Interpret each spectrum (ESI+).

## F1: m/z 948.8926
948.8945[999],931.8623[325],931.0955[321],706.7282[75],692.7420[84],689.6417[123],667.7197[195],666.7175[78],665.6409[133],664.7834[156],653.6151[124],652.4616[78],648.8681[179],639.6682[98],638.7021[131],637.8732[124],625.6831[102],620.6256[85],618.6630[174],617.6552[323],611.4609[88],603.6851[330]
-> Best ion formula, uncertain: C60H118NO6+. Elutes at 70.5 min.

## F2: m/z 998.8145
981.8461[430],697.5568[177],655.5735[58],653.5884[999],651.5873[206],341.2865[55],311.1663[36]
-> Best ion formula, uncertain: C65H108NO6+. This scan alone may not settle the call. Elutes at 66.7 min.
Annotated peaks: m/z 651.5873 C48H75+ | m/z 697.5568 C48H73O3+

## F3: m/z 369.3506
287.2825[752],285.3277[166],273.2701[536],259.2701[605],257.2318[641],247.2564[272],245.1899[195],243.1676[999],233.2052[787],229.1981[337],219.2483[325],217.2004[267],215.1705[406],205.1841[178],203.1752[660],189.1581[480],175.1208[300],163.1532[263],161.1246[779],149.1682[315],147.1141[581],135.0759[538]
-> Ion formula C27H45+; adduct and structure open. This scan alone may not settle the call. Some main peaks are unassigned, so the spectrum may be mixed. Elutes at 74.2 min.

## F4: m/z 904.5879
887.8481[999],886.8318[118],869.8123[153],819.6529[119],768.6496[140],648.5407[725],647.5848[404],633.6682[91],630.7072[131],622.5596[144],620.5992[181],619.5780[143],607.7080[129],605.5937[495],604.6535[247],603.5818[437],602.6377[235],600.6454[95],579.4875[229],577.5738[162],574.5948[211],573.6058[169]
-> Best ion formula, uncertain: C47H87NO13P+. Elutes at 67.9 min.

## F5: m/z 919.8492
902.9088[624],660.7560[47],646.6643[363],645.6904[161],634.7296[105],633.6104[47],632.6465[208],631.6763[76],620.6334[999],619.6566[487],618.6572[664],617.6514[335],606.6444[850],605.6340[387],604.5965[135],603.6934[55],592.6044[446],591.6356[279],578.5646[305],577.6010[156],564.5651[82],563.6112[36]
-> Best ion formula, uncertain: C58H112NO6+. What was isolated is the M+1 isotope of that ion. Elutes at 70.7 min.

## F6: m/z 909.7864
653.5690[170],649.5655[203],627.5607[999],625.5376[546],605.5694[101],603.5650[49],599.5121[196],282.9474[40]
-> Ion formula C57H106NaO6+; adduct and structure open. This scan alone may not settle the call. Elutes at 70.1 min.

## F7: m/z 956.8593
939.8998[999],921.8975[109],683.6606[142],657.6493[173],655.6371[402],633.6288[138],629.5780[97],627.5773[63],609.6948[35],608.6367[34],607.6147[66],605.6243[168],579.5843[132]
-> Best ion formula, uncertain: C61H114NO6+. Elutes at 70.8 min.

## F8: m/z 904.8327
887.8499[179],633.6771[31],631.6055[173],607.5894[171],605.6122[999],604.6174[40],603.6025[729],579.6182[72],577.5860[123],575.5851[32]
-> Best ion formula, uncertain: C57H110NO6+. This scan alone may not settle the call. Elutes at 71.3 min.

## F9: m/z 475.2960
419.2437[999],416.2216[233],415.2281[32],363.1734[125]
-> Ion formula C28H44O4P+; adduct and structure open. This scan alone may not settle the call. Some main peaks are unassigned, so the spectrum may be mixed. Elutes at 67.1 min.

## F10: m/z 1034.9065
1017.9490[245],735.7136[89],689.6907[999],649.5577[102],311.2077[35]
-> Ion formula C67H120NO6+; adduct and structure open. This scan alone may not settle the call. Elutes at 72.0 min.

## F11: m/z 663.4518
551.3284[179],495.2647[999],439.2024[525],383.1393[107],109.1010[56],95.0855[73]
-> [M+H]+ of C42H63O4P; probably Tris(2,4-di-tert-butylphenyl)phosphate, CC(C)(C)c1ccc(OP(=O)(Oc2ccc(C(C)(C)C)cc2C(C)(C)C)Oc2ccc(C(C)(C)C)cc2C(C)(C)C)c(C(C)(C)C)c1 or a near isomer. Class: Organic phosphoric acids and derivatives. Elutes at 75.4 min.
Structure candidates for C42H63O4P [M+H]+, most likely first: Tris(2,4-di-tert-butylphenyl)phosphate, CC(C)(C)c1ccc(OP(=O)(Oc2ccc(C(C)(C)C)cc2C(C)(C)C)Oc2ccc(C(C)(C)C)cc2C(C)(C)C)c(C(C)(C)C)c1 (0.43) | tris(3,5-ditert-butylphenyl) phosphate, CC(C)(C)c1cc(OP(=O)(Oc2cc(C(C)(C)C)cc(C(C)(C)C)c2)Oc2cc(C(C)(C)C)cc(C(C)(C)C)c2)cc(C(C)(C)C)c1 (0.03) | other (0.54)
Annotated peaks: m/z 95.0855 C7H11+ | m/z 109.1010 C8H13+ | m/z 383.1393 C22H24O4P+ | m/z 439.2024 C26H32O4P+ | m/z 495.2647 C30H40O4P+ (C12H24 lost) | m/z 551.3284 C34H48O4P+ (C8H16 lost)

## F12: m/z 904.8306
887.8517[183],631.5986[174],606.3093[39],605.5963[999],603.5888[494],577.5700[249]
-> Ion formula C57H110NO6+; adduct and structure open. This scan alone may not settle the call. Elutes at 70.1 min.

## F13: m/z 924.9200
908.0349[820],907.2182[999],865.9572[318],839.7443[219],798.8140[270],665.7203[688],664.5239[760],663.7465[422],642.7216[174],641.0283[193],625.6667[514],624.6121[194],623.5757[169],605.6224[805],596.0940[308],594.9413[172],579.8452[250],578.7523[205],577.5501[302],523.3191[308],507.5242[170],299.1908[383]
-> Best ion formula, uncertain: C59H120NO5+. What was isolated is the M+2 isotope of that ion. Elutes at 77.2 min.

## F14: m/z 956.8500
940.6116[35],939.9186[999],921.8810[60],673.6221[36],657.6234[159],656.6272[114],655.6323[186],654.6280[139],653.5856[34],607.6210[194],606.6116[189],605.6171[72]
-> Best ion formula, uncertain: C61H112NO6+. What was isolated is the M+2 isotope of that ion. Elutes at 69.7 min.

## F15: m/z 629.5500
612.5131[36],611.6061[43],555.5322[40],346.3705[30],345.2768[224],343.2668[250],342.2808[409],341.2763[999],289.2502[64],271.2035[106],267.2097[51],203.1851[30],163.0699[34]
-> Best ion formula, uncertain: C41H73O4+. Some main peaks are unassigned, so the spectrum may be mixed. Elutes at 66.6 min.

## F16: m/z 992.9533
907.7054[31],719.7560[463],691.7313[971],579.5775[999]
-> Best ion formula, uncertain: C63H126NO6+. This scan alone may not settle the call. Elutes at 77.9 min.

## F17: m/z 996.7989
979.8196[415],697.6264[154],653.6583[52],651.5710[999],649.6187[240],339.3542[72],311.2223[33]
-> Best ion formula, uncertain: C65H106NO6+. Elutes at 65.2 min.
Annotated peaks: m/z 651.5710 C44H75O3+ | m/z 653.6583 C46H85O+ | m/z 697.6264 C50H81O+

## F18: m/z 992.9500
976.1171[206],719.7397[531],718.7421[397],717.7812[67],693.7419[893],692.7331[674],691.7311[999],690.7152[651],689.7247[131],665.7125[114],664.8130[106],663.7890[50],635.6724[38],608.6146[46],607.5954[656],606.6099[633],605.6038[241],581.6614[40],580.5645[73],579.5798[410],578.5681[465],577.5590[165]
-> Best ion formula, uncertain: C63H124NO6+. What was isolated is the M+2 isotope of that ion. Elutes at 75.0 min.

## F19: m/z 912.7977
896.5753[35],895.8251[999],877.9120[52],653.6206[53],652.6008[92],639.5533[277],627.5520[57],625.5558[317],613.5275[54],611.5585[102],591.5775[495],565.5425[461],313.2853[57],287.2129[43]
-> Best ion formula, uncertain: C58H106NO6+. Elutes at 68.2 min.

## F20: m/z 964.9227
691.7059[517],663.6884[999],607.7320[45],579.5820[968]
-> Best ion formula, uncertain: C61H122NO6+. This scan alone may not settle the call. Elutes at 77.2 min.

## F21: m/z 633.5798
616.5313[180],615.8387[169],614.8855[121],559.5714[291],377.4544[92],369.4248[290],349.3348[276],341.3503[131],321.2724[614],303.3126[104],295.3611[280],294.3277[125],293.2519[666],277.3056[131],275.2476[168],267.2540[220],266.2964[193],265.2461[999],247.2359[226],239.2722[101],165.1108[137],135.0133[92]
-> Best ion formula, uncertain: C41H77O4+. This scan alone may not settle the call. Elutes at 71.8 min.

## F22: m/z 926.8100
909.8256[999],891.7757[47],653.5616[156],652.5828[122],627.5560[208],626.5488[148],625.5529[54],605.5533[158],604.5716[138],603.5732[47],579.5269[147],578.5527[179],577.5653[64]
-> Best ion formula, uncertain: C59H108NO6+. This scan alone may not settle the call. Elutes at 67.2 min.

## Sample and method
Species: Homo sapiens
Mass spectrometer: LTQ Orbitrap Velos
Preparation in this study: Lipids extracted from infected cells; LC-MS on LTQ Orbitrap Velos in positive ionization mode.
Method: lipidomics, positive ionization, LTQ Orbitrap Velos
Time: 0 h post-infection
Treatment: mock infection
Material: cells
Strain: 2B4
Dose: MOI 5
Dataset: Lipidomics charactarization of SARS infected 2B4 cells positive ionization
